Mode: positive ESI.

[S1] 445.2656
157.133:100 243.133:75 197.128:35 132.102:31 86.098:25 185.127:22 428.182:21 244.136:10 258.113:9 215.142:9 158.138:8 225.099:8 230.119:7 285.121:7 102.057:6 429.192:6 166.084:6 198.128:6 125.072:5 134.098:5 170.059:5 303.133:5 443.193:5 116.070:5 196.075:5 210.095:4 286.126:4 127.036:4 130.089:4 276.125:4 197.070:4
Low-mass fragments fit 157.133 C8H17N2O+, 132.102 C6H14NO2+. No confident formula. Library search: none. RT = 224 s

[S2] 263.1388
263.139:100[precursor] 149.071:55[C8H9N2O+] 161.071:22[C9H9N2O+] 218.154:19 120.081:17[C8H10N+] 175.085:16 151.122:14[C9H15N2+] 148.063:13[C8H8N2O+•] 200.144:9 150.116:8 119.074:6[C8H9N+•] 206.069:6[C10H10N2O3+•] 147.045:5[C9H7O2+] 131.001:5 130.069:4
Ion formula probably C14H19N2O3+. (p = 0.73). RT = 227 s

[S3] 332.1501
192.102:100[C11H14NO2+] 141.057:24[C10H7N+•] 149.060:23[C9H9O2+] 158.096:17 330.166:16 286.145:12 164.107:11[C10H14NO+] 188.070:10[C11H10NO2+] 314.140:10[C18H20NO4+ (H2O lost)] 193.103:8 146.058:8 168.078:8 232.127:8 103.055:8[C8H7+] 220.095:7 175.084:7 182.115:7 226.123:7[C15H16NO+] 242.079:7 131.049:6[C9H7O+] 146.096:6 271.129:6 270.104:6 148.111:6 164.084:6 208.101:6 159.095:5 144.077:5 244.138:5 212.101:5 284.123:5 152.072:5[C8H10NO2+] 288.105:5 143.074:5 256.130:5 137.102:5
Ion formula probably C18H22NO5+. This scan alone may not settle the call. (p = 0.72). RT = 210 s

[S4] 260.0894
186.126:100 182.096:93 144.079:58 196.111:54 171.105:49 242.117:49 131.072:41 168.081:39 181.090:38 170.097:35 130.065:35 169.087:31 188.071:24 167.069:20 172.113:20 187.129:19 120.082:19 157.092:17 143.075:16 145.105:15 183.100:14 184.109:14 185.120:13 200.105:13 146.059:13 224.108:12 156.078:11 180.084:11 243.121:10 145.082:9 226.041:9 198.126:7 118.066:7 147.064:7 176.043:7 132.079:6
Ion formula C12H15NNaO4+; adduct and structure open. Another ion of the same compound would help confirm this. RT = 218 s

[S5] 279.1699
120.081:100[C8H10N+] 86.097:23[C5H12N+] 103.055:10[C8H7+] 149.108:9[C9H13N2+] 121.084:8 87.099:6 193.131:5
Tentatively 2-[[(2S)-2-amino-3-phenylpropanoyl]amino]hexanoic acid, CCCCC(NC(=O)C(N)Cc1ccccc1)C(=O)O or a related isomer (C15H22N2O3, [M+H]+). This scan alone may not settle the call. (p = 0.52). RT = 211 s

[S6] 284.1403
130.065:100[C9H8N+] 141.053:16[C5H7N3O2+•] 126.057:11 131.069:10 170.059:10 267.115:7 159.090:7 199.080:7 223.089:5 185.079:4 211.090:4 132.073:4
Tentatively cyclo(L-Trp-L-Pro), O=C1NC(Cc2c[nH]c3ccccc23)C(=O)N2CCCC12 or a related isomer (C16H17N3O2, [M+H]+). This scan alone may not settle the call. (p = 0.68). RT = 229 s.
Chance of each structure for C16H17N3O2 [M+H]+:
cyclo(L-Trp-L-Pro), O=C1NC(Cc2c[nH]c3ccccc23)C(=O)N2CCCC12 (0.68)
other (0.32)

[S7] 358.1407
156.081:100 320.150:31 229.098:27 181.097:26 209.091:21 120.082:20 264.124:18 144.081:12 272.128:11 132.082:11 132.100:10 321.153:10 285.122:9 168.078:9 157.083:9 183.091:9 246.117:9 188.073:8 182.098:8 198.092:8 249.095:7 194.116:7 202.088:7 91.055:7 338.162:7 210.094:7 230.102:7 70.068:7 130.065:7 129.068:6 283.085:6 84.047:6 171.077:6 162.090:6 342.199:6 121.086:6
Mass differences fit C5H7NO3 to 229.098. Low-mass fragments fit 171.077 C7H11N2O3+, 156.081 C11H10N+, 144.081 C10H10N+, 130.065 C9H8N+. No confident formula. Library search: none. RT = 198 s

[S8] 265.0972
206.084:100[C14H10N2+•] 265.097:85[precursor] 247.087:40[C16H11N2O+ (H2O lost)] 207.089:26 219.092:26[C15H11N2+ (CH2O2 lost)] 185.071:12[C11H9N2O+ (C5H4O lost)] 167.060:10[C11H7N2+ (C5H6O2 lost)] 248.092:9 235.086:9[C15H11N2O+ (CH2O lost)] 220.096:6 208.095:5
Likely Perlolyrine, OCc1ccc(-c2nccc3c2[nH]c2ccccc23)o1 (C16H12N2O2, [M+H]+). (p = 0.74). RT = 237 s.
Chance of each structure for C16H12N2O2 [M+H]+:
Perlolyrine, OCc1ccc(-c2nccc3c2[nH]c2ccccc23)o1 (0.74)
other (0.26)

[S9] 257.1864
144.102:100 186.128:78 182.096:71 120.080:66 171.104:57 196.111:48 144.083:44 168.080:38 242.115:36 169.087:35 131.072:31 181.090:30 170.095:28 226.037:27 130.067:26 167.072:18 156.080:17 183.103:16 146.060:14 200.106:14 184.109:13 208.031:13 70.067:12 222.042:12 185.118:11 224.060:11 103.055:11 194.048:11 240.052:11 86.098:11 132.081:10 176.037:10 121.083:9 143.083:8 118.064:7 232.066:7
Ion formula C13H25N2O3+; adduct and structure open. This scan alone may not settle the call. RT = 218 s

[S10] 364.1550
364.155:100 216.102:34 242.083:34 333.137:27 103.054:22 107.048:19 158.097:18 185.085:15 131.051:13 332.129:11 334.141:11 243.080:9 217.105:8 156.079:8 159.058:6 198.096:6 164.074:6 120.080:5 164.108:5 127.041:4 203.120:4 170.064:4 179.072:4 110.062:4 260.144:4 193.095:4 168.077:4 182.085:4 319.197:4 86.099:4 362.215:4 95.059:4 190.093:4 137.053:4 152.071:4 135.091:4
Mass differences fit CH4O to 332.129. Low-mass fragments fit 158.097 C11H12N+, 103.054 C8H7+. No confident formula. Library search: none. RT = 231 s

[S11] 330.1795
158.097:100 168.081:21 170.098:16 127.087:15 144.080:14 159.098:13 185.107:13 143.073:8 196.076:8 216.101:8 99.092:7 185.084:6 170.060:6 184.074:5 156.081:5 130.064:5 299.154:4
Low-mass fragments fit 158.097 C11H12N+, 156.081 C11H10N+, 127.087 C6H11N2O+. No confident formula. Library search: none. RT = 211 s

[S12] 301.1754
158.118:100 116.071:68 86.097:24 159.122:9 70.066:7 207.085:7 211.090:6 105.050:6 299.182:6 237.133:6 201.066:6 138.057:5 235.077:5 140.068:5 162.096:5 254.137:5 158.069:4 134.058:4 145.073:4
Low-mass fragments fit 158.118 C8H16NO2+, 86.097 C5H12N+. Possible markers: 86.097 (leucine or isoleucine immonium). No confident formula. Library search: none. RT = 225 s

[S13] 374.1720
181.097:100[C9H13N2O2+] 120.081:55[C8H10N+] 209.093:30 70.067:19 166.086:15[C9H12NO2+] 84.045:12[C4H6NO+] 263.136:10 86.097:10[C5H12N+] 182.096:8[C13H12N+] 210.097:6 121.084:5
Ion C19H24N3O5+, likely [M+H]+ of C19H23N3O5; structure open. (p = 0.72). RT = 221 s.
Chance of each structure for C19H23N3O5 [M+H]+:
O=C1CCC(C(=O)N2CCCC2C(=O)NC(Cc2ccccc2)C(=O)O)N1 (in silico) (0.12)
O=C1CCC(C(=O)NC(Cc2ccccc2)C(=O)N2CCCC2C(=O)O)N1 (0.05)
other (0.83)

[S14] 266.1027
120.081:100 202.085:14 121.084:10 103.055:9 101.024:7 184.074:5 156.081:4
Low-mass fragments fit 120.081 C8H10N+. Possible markers: 120.081 (phenylalanine immonium). Candidate ion formulas, none certain: C13H16NO5+ 0.46. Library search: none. RT = 209 s

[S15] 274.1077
228.102:100[C14H14NO2+ (CH2O2 lost)] 274.108:34[precursor] 201.092:23 229.103:13 137.050:12 120.080:12[C8H10N+] 184.098:10 126.056:10[C6H8NO2+] 182.084:9 154.087:9[C8H12NO2+] 211.075:8 136.039:8[C7H6NO2+] 212.093:7 138.055:7[C7H8NO2+] 200.088:6 210.111:5 156.067:5 103.055:5[C8H7+] 230.105:5 167.073:4 164.069:4 175.081:4 155.085:4
Ion formula probably C15H16NO4+. (p = 0.80). RT = 205 s

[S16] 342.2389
229.154:100[C11H21N2O3+] 156.081:22[C11H10N+] 70.066:14 125.071:13[C6H9N2O+] 230.159:12 183.150:9[C10H19N2O+] 313.150:8 110.073:7 174.093:6 228.119:5 146.061:5[C9H8NO+] 126.056:5[C6H8NO2+] 182.117:5[C10H16NO2+] 231.122:4
Ion C17H32N3O4+, likely [M+H]+ of C17H31N3O4; structure open. This scan alone may not settle the call. (p = 0.83). RT = 211 s.
Chance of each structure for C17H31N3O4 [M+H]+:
diprotin A, CCC(C)C(N)C(=O)N1CCCC1C(=O)NC(C(=O)O)C(C)CC (0.28)
Leu-Pro-Ile, CCC(C)C(NC(=O)C1CCCN1C(=O)C(N)CC(C)C)C(=O)O (0.05)
Ile-Pro-Leu, CCC(C)C(N)C(=O)N1CCCC1C(=O)NC(CC(C)C)C(=O)O (0.04)
other (0.63)

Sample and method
Source given for the study: food metagenome
Acquired on: maXis
Method: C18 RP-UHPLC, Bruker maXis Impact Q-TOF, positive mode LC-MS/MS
Extract: ethanol
Material: food and beverage
Study: Global Foodomics dataset 3500
MassIVE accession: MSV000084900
